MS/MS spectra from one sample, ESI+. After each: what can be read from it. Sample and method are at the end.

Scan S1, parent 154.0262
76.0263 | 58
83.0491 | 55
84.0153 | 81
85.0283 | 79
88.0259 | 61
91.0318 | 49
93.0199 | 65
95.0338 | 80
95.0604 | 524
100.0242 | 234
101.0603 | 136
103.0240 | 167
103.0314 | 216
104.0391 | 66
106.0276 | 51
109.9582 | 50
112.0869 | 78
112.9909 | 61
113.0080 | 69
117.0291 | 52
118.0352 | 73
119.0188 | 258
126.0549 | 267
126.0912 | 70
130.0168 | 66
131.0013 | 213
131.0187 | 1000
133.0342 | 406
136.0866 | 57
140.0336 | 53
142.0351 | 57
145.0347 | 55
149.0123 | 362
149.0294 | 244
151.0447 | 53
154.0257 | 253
Tentative composition C5H9KNO2+. Another ion of the same compound would help confirm this. Much of the strong signal is not assigned to this ion. It comes off at 0.3 min.

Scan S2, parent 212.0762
81.0335 | 88 "C5H5O+"
85.0284 | 625 "C4H5O2+"
96.0443 | 53 "C5H6NO+"
97.0283 | 1000 "C5H5O2+"
101.0232 | 110 "C4H5O3+"
103.0388 | 594 "C4H7O3+"
113.0232 | 140 "C5H5O3+ loss of CH9NO4"
113.0595 | 44
125.0707 | 254
127.0387 | 43
131.0336 | 113 "C5H7O4+ loss of CH7NO3"
138.0545 | 67
138.0911 | 71
140.0339 | 201 "C6H6NO3+ loss of H8O4"
141.0180 | 135 "C6H5O4+ loss of H9NO3"
142.0861 | 40
149.0443 | 231 "C5H9O5+ loss of CH5NO2"
150.0909 | 46
153.0653 | 99
159.0285 | 121 "C6H7O5+ loss of 2 H2O + NH3"
166.0860 | 368
168.1017 | 43
177.0391 | 88 "C6H9O6+ loss of H2O + NH3"
177.0756 | 184
184.0965 | 92
194.0807 | 138
195.0758 | 680
Likely formula C6H13NO7 ([M+H]+, ion C6H14NO7+). It comes off at 0.4 min.
Possible structures for C6H10O7 [M+NH4]+ (probability): 2,3,4,5-tetrahydroxy-6-oxohexanoic acid, O=CC(O)C(O)C(O)C(O)C(=O)O 0.10; Glucuronic acid, O=C(O)C1OC(O)C(O)C(O)C1O 0.09; 5-Keto-D-gluconate, O=C(O)C(O)C(O)C(O)C(=O)CO 0.05; something else 0.76

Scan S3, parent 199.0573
95.0490 | 129 "C6H7O+"
100.0755 | 76
123.0438 | 101 "C7H7O2+ loss of H5NaO3"
140.0465 | 741 "C7H8O3+•"
155.0700 | 148
199.0573 | 1000 "precursor"
Likely formula C7H12O5 ([M+Na]+, ion C7H12NaO5+). Another ion of the same compound would help confirm this. It comes off at 0.8 min.

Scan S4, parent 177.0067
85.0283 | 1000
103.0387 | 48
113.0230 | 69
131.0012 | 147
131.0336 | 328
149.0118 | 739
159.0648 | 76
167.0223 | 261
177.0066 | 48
Reads as metal adduct ion. A better scan would help confirm this. It comes off at 0.8 min.

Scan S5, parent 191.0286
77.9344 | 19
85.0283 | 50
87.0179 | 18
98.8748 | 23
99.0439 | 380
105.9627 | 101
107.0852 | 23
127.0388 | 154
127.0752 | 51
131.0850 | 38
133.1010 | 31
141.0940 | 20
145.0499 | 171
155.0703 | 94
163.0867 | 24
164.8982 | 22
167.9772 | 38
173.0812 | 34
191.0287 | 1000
No confident formula. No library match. It comes off at 1.5 min.

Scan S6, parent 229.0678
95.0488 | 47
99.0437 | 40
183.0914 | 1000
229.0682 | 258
Tentative composition C8H14NaO6+. Another ion of the same compound would help confirm this. It comes off at 1.8 min.

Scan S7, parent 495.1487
179.0700 | 68 "C10H11O3+"
207.0648 | 1000 "C11H11O4+"
315.0851 | 124 "C17H15O6+"
333.0952 | 289
Likely formula C23H26O12 ([M+H]+, ion C23H27O12+). It comes off at 2.1 min.
Possible structures for C23H26O12 [M+H]+ (probability): COc1cc(C2CC(=O)c3c(O)cc(OC4OC(CO)C(O)C(O)C4O)cc3O2)cc(OC)c1O 0.07; Peruvianoside II, COc1cc(C2CC(=O)c3c(cc(O)cc3OC3OC(CO)C(O)C(O)C3O)O2)cc(OC)c1O 0.06; something else 0.87

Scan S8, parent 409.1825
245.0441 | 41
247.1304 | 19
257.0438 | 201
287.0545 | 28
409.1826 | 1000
Tentative composition C19H30NaO8+. Another ion of the same compound would help confirm this. It comes off at 2.5 min.

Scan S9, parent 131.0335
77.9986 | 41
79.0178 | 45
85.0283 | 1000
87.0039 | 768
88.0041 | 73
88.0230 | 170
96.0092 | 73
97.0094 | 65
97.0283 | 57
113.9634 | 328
Likely formula C5H6O4 ([M+H]+, ion C5H7O4+). Much of the strong signal is not assigned to this ion. It comes off at 2.5 min.

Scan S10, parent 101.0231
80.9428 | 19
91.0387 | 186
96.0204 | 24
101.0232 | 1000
Tentative composition C4H5O3+. It comes off at 3.0 min.

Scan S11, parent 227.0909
90.9765 | 1000
95.0489 | 152 "C6H7O+"
123.0438 | 145 "C7H7O2+"
140.0465 | 920 "C7H8O3+•"
155.0701 | 382 "C8H11O3+ loss of C3H4O2"
158.9641 | 73
181.0492 | 120 "C9H9O4+ loss of C2H6O"
Likely formula C11H14O5 ([M+H]+, ion C11H15O5+). It comes off at 3.1 min.
Possible structures for C11H14O5 [M+H]+ (probability): ethyl 4-hydroxy-3,5-dimethoxybenzoate, CCOC(=O)c1cc(OC)c(O)c(OC)c1 0.48; something else 0.52

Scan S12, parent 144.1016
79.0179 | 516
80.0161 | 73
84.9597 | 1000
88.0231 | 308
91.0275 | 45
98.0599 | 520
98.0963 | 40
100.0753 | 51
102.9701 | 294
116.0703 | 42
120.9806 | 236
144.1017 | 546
Tentative composition C7H14NO2+. A better scan would help confirm this. Much of the strong signal is not assigned to this ion. It comes off at 3.2 min.

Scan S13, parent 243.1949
79.0542 | 75 "C6H7+"
81.0699 | 474 "C6H9+"
83.0855 | 100 "C6H11+"
85.0648 | 113 "C5H9O+"
91.0540 | 122 "C7H7+"
93.0698 | 119 "C7H9+"
95.0854 | 704 "C7H11+"
97.0646 | 151 "C6H9O+"
97.1011 | 84 "C7H13+"
99.0803 | 86 "C6H11O+"
105.0698 | 149 "C8H9+"
109.1010 | 101 "C8H13+"
113.0959 | 43 "C7H13O+"
119.0854 | 301 "C9H11+"
121.1008 | 84 "C9H13+"
123.0797 | 48 "C8H11O+"
133.1008 | 262 "C10H13+"
135.1166 | 158
137.1318 | 134 "C10H17+"
161.1322 | 1000 "C12H17+ loss of C2H10O3"
179.1427 | 397 "C12H19O+ loss of C2H8O2"
197.1538 | 159 "C12H21O2+ loss of C2H6O"
A weak lead: FA 12:1;O ethyl ester, C14H26O3, [M+H]+. It comes off at 3.5 min.

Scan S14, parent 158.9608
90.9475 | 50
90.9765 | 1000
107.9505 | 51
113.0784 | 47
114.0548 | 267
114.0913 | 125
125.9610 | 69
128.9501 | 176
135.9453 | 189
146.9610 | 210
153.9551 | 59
Reads as inorganic or metal-containing ion. It comes off at 4.6 min.

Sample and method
MS platform: Q Exactive
Run type: standard
Method: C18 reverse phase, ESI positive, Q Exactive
Extract: methanol-water (1:1)
Material: wine stain extract
Project: phase2 1000 teeth
Keywords: Teeth, Stains
